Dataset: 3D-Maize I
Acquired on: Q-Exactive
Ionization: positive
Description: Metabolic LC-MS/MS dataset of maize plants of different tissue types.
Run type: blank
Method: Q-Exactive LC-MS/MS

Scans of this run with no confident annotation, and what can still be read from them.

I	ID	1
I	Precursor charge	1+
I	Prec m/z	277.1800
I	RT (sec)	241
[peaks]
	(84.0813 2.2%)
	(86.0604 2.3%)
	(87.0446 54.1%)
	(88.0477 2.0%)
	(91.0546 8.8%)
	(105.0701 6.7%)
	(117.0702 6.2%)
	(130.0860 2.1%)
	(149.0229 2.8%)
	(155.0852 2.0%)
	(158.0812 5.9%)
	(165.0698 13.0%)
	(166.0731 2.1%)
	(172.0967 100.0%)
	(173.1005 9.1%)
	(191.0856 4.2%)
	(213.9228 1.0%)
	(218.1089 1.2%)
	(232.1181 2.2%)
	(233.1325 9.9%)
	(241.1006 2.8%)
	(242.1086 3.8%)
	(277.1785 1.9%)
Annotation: Tentative composition C17H25O3+. The call may need more than this one scan. Much of the strong signal is not assigned to this ion.

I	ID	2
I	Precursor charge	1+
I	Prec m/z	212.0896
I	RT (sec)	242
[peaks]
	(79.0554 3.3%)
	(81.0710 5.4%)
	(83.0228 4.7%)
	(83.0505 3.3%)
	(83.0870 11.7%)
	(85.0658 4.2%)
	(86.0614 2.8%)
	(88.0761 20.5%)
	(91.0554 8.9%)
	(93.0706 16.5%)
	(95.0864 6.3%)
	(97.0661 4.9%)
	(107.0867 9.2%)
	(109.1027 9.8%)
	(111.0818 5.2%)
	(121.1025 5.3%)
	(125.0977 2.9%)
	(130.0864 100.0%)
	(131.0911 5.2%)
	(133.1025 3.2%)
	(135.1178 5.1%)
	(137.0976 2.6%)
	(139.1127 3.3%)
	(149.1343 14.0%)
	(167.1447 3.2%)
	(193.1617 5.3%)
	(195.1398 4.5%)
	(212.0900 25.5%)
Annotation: Assigned ions: 130.0864 C6H12NO2+, 109.1027 C8H13+, 93.0706 C7H9+, 88.0761 C4H10NO+. Ion C8H15NNaO4+, likely [M+Na]+ of C8H15NO4; structure open. Estimated probability 0.75.
Structure candidates for C8H15NO4 [M+Na]+, most likely first: 15% CC(=O)OCCN(CCO)C(C)=O (in silico); 85% not listed

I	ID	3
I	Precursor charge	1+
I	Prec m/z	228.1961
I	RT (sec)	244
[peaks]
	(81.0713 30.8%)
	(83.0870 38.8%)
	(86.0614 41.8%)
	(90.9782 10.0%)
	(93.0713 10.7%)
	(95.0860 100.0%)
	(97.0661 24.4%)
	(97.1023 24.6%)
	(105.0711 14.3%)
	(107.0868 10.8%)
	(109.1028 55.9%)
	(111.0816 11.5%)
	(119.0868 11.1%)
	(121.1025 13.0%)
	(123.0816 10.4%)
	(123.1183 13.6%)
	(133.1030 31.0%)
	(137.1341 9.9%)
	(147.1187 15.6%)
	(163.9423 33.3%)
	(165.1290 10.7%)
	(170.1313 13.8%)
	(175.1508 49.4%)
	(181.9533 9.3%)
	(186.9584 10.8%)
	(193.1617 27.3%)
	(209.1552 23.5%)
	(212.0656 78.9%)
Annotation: Main product ions: 95.0860 C7H11+, 86.0614 C4H8NO+, 81.0713 C6H9+. Likely 1-(heptan-2-ylamino)cyclopentane-1-carboxylic acid, CCCCCC(C)NC1(C(=O)O)CCCC1 (C13H25NO2, [M+H]+).

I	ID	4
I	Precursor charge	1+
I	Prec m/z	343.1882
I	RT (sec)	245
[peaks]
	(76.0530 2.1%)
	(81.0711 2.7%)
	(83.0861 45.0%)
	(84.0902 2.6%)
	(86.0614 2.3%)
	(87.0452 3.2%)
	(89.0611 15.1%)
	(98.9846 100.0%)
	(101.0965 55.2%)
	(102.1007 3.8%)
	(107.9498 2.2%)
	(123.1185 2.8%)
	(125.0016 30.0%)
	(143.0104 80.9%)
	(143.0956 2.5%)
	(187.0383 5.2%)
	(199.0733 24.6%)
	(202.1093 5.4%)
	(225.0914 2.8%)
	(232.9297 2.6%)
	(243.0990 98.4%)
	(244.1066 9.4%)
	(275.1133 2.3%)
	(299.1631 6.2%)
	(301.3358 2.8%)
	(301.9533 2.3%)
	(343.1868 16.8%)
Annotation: Main product ions: 143.0104 C2H8O5P+, 101.0965 C6H13O+, 98.9846 H4O4P+, 83.0861 C6H11+. Tentatively bis(2-butoxyethyl) 2-hydroxyethyl phosphate, CCCCOCCOP(=O)(OCCO)OCCOCCCC (C14H31O7P, [M+H]+). Estimated probability 0.63.
Structure candidates for C14H31O7P [M+H]+, most likely first: 63% bis(2-butoxyethyl) 2-hydroxyethyl phosphate, CCCCOCCOP(=O)(OCCO)OCCOCCCC; 5% CCCCOCCOCCOP(=O)(O)OCCOCCCC (in silico); 32% not listed

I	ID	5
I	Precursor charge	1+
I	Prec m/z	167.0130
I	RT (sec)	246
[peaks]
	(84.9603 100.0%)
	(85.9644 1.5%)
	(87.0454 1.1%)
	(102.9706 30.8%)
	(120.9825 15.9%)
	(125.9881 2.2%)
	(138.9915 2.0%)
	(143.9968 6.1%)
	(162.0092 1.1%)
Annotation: Likely inorganic or metal-containing ion. Estimated probability 0.80.

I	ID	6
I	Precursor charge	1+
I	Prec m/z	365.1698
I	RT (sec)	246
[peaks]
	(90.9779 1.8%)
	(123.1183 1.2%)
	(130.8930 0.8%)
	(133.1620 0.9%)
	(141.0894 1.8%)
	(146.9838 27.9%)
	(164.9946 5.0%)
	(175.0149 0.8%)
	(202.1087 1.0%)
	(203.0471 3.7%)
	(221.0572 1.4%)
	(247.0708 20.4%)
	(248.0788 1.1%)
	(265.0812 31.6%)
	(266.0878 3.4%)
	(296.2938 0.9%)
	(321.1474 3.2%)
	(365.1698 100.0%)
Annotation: Composition C14H31NaO7P+; not identified further. A better scan would help confirm this.

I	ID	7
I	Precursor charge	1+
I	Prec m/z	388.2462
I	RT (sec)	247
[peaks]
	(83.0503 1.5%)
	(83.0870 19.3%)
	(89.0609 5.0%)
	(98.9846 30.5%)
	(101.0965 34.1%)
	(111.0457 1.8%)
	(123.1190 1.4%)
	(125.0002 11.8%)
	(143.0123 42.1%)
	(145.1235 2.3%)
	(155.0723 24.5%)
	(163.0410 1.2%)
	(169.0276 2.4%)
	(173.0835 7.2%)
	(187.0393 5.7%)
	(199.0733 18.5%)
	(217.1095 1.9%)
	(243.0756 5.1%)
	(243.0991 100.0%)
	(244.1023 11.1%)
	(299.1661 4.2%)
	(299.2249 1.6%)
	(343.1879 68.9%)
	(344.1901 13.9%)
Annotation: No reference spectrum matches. No confident formula. Fragments with one fitting formula: 101.0965 C6H13O+, 89.0609 C4H9O2+.

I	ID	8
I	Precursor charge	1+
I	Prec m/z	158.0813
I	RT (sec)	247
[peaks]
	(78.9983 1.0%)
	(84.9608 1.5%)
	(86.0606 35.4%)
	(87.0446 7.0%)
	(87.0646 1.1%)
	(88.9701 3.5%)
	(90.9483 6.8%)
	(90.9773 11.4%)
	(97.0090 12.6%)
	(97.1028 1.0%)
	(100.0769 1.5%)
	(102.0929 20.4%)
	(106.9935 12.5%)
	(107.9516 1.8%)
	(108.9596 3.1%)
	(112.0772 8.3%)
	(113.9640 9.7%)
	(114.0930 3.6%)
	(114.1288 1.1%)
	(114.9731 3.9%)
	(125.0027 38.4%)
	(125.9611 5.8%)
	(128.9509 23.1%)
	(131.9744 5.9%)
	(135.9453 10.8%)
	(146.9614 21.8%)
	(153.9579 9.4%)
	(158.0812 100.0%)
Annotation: Composition C7H12NO3+; not identified further. This ion alone may not settle the call.

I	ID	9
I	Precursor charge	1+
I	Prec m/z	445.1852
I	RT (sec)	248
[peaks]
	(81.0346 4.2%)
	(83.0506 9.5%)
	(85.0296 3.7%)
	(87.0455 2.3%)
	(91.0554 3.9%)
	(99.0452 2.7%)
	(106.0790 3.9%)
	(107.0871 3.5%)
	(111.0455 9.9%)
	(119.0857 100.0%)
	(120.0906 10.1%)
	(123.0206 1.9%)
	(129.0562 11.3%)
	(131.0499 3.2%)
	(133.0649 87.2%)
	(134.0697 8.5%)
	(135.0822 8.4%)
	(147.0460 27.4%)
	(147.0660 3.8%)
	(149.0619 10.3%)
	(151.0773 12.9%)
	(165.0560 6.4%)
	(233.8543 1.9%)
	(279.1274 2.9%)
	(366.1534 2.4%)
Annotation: Ion C24H29O8+, likely [M+H]+ of C24H28O8; structure open. A better scan would help confirm this. Estimated probability 0.70.

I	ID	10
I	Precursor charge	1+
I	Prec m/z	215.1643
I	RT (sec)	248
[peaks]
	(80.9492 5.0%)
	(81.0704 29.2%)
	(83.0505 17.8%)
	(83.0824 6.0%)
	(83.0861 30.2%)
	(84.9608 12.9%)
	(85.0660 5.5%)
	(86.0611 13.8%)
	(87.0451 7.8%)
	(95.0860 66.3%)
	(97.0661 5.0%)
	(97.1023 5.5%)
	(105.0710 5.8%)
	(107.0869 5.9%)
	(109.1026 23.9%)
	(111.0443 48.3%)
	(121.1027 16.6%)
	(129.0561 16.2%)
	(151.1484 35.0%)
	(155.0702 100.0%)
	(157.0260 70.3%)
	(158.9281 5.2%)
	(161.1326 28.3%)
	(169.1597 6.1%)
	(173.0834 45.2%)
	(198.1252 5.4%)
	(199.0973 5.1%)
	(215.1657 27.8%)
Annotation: Tentative composition C12H23O3+. The call may need more than this one scan. Estimated probability 0.84.

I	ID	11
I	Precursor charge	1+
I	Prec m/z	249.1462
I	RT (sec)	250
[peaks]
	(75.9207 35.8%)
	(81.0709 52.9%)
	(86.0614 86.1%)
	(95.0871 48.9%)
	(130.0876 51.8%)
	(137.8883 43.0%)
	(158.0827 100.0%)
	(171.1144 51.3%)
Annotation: Composition C13H22NaO3+; not identified further. This ion alone may not settle the call.

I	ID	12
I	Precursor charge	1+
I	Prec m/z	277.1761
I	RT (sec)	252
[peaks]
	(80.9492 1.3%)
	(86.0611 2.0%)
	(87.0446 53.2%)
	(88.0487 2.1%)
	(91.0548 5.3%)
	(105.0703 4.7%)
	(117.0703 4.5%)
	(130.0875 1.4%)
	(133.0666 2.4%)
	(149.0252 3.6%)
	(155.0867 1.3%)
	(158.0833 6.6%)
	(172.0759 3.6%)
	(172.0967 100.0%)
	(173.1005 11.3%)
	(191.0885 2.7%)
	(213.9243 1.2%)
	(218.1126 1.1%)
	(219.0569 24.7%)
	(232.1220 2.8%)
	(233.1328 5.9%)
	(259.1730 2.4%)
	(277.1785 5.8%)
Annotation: Tentative composition C15H26NaO3+. This ion alone may not settle the call. Much of the strong signal is not assigned to this ion.

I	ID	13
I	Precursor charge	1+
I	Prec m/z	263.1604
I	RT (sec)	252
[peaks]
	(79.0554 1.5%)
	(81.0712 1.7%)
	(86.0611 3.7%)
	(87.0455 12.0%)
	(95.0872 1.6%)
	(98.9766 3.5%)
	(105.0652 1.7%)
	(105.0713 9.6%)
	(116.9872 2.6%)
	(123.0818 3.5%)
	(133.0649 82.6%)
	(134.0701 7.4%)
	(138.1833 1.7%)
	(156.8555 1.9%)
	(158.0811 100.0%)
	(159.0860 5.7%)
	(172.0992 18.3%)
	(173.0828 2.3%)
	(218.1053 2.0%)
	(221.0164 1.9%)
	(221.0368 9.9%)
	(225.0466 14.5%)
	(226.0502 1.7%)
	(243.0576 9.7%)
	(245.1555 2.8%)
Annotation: Tentative composition C11H23N2O5+. A better scan would help confirm this. Estimated probability 0.78.

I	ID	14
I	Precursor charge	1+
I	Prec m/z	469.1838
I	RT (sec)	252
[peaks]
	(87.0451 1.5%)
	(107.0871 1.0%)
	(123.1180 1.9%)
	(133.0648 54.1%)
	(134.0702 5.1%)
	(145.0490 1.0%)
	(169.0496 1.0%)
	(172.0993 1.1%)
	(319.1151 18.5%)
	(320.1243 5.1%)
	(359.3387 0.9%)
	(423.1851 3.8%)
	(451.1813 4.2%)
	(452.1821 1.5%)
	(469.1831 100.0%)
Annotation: Tentative composition C24H30NaO8+. Estimated probability 0.54.

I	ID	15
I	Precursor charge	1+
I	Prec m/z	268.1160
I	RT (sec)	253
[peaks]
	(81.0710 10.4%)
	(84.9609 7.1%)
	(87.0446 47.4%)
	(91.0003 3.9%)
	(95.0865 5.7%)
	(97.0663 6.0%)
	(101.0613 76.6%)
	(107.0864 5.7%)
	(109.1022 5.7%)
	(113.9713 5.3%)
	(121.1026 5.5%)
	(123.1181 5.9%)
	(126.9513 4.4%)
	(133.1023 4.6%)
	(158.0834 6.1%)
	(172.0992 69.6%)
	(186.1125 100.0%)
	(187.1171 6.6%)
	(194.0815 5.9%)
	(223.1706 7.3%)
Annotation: Tentative composition C11H19NNaO5+. This ion alone may not settle the call. Estimated probability 0.69.
